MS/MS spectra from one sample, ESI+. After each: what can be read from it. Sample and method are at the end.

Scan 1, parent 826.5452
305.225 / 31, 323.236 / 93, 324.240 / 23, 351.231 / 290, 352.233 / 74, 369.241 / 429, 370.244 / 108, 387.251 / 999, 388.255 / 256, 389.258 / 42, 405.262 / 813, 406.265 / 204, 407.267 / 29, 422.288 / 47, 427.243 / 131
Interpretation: [2M+NH4]+ of C24H36O5; probably 3a-7,12-diketo-cholanic-acid, CC(CCC(=O)O)C1CCC2C3C(=O)CC4CC(O)CCC4(C)C3CC(=O)C12C or a near isomer. Another ion of the same compound would help confirm this. It comes off at 4.5 min.
Annotated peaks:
  323.236: C23H31O+
  351.231: C24H31O2+
  369.241: C24H33O3+
  387.251: C24H35O4+
  405.262: C24H37O5+
  422.288: C24H40NO5+

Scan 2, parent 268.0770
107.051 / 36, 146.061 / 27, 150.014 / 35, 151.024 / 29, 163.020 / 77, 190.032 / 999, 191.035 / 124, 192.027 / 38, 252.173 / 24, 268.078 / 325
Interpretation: C16H14NOS+; most likely C16H13NOS as [M+H]+. No structure assigned. It comes off at 5.0 min.
Structure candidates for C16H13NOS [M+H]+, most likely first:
  Oc1ccc(-c2csc(Cc3ccccc3)n2)cc1 (in silico): 12%
  Oc1ccc(-c2cnc(Cc3ccccc3)s2)cc1 (in silico): 3%
  none of these: 85%
Annotated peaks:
  163.020: C9H7OS+ (C7H7N lost)
  190.032: C10H8NOS+ (C6H6 lost)
  268.078: C16H14NOS+ precursor

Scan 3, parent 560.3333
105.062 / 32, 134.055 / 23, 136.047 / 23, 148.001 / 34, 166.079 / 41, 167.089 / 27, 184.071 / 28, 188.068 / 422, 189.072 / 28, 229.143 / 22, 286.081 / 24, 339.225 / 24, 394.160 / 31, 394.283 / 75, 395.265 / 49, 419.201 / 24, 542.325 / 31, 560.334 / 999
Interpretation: Tentatively 7-oxophenylalaninolithocholic acid, CC(CCC(=O)NC(Cc1ccccc1)C(=O)O)C1CCC2C3C(=O)CC4CC(O)CCC4(C)C3CCC12C (C33H47NO5, [M+Na]+). Likely class: Steroids and steroid derivatives. Another ion of the same compound would help confirm this. It comes off at 5.5 min.
Annotated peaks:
  148.001: C5H3NNaO3+
  188.068: C9H11NNaO2+
  229.143: C12H21O4+
  286.081: C17H13NNaO2+
  394.160: C21H25NNaO5+ (C12H22 lost)
  542.325: C33H45NNaO4+ (H2O lost)
  560.334: C33H47NNaO5+ precursor

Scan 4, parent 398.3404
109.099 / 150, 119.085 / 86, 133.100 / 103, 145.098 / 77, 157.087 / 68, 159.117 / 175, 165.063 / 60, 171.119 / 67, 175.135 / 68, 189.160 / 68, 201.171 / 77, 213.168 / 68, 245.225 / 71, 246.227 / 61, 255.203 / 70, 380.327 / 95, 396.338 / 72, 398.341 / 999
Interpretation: Ion formula C27H44NO+; adduct and structure open. It comes off at 5.1 min.

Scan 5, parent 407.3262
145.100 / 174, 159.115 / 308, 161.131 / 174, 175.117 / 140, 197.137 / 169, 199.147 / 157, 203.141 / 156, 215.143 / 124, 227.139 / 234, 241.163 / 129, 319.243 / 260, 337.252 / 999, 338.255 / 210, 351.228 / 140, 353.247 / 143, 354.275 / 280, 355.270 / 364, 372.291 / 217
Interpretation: Best ion formula, uncertain: C24H43N2O3+. Much of the strong signal is not assigned to this ion. It comes off at 4.8 min.

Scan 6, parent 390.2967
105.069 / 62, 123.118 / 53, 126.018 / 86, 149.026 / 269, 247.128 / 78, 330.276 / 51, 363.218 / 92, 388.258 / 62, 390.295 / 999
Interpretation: Neutral losses: C2H4O2 to 330.276. By mass alone: 126.018 C5H4NO3+, 105.069 C8H9+. No confident formula. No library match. It comes off at 7.5 min.

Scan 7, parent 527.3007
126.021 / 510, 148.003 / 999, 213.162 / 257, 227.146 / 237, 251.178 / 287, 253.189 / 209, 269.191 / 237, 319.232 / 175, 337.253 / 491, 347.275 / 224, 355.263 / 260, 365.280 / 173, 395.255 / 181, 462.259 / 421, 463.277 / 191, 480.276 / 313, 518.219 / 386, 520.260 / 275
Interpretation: Best ion formula, uncertain: C28H47O7S+. A better scan would help confirm this. It comes off at 4.3 min.

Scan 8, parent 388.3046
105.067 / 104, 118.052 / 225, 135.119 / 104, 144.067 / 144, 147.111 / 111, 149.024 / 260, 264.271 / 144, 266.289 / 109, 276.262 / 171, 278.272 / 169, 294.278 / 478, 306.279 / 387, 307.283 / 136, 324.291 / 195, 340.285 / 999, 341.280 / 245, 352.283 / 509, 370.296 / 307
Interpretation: C21H42NO5+; most likely C21H41NO5 as [M+H]+. No structure assigned. It comes off at 5.6 min.
Structure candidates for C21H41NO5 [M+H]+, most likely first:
  Mycestericin F, CCCCCCC(=O)CCCCCCCCCCC(O)C(N)(CO)C(=O)O: 40%
  2-amino-3,4-dihydroxy-2-(hydroxymethyl)icos-6-enoic acid, CCCCCCCCCCCCCC=CCC(O)C(O)C(N)(CO)C(=O)O: 12%
  none of these: 48%
Annotated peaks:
  294.278: C19H36NO+ (C2H6O4 lost)
  306.279: C20H36NO+ (CH6O4 lost)
  324.291: C20H38NO2+ (CH2O2 + H2O lost)
  340.285: C20H38NO3+ (CH4O2 lost)
  352.283: C21H38NO3+ (2 H2O lost)
  370.296: C21H40NO4+ (H2O lost)

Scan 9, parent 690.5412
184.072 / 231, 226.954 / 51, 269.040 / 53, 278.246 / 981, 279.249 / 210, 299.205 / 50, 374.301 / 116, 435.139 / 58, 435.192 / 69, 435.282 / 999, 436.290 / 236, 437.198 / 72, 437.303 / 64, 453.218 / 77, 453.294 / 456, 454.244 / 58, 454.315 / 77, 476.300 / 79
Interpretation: Best ion formula, uncertain: C38H77NO7P+. It comes off at 7.1 min.
Annotated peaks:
  184.072: C5H15NO4P+
  278.246: C18H32NO+
  437.303: C22H46O6P+
  453.294: C22H46O7P+

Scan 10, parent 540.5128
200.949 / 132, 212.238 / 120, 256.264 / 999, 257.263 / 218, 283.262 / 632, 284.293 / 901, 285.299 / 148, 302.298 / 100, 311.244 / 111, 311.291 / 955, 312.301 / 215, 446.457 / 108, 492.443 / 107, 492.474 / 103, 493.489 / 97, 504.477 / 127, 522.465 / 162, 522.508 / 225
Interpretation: Best ion formula, uncertain: C37H66NO+. It comes off at 7.9 min.

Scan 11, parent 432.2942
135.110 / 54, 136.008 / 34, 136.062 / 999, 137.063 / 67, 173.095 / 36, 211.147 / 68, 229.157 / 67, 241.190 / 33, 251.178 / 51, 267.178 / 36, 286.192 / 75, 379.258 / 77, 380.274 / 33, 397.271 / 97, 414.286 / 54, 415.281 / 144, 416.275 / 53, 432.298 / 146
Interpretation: C23H38N5O3+; most likely C23H37N5O3 as [M+H]+. No structure assigned. A better scan would help confirm this. It comes off at 5.0 min.
Structure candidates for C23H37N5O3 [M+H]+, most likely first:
  O=C(O)CCCCCCCCCCCCCCCCC(=O)Nc1ncnc2nc[nH]c12 (in silico): 11%
  none of these: 89%
Annotated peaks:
  136.062: C5H6N5+
  211.147: C16H19+
  229.157: C16H21O+
  251.178: C19H23+ (C4H15N5O3 lost)
  414.286: C23H36N5O2+ (H2O lost)
  432.298: C23H38N5O3+ precursor

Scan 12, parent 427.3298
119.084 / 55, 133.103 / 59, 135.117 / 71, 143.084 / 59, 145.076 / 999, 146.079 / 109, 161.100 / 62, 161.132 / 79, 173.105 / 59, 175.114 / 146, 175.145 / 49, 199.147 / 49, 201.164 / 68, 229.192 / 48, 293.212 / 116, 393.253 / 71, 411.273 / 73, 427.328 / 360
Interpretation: By mass alone: 161.132 C12H17+, 135.117 C10H15+. No confident formula. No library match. It comes off at 6.0 min.

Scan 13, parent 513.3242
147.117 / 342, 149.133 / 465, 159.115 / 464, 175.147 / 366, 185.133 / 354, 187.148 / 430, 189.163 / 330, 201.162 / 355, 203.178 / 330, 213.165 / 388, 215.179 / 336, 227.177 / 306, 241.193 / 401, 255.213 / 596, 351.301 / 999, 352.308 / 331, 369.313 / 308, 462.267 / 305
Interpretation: By mass alone: 149.133 C11H17+, 147.117 C11H15+. No confident formula. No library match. It comes off at 5.0 min.

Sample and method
Source given for the study: animalia
MS platform: maXis
Preparation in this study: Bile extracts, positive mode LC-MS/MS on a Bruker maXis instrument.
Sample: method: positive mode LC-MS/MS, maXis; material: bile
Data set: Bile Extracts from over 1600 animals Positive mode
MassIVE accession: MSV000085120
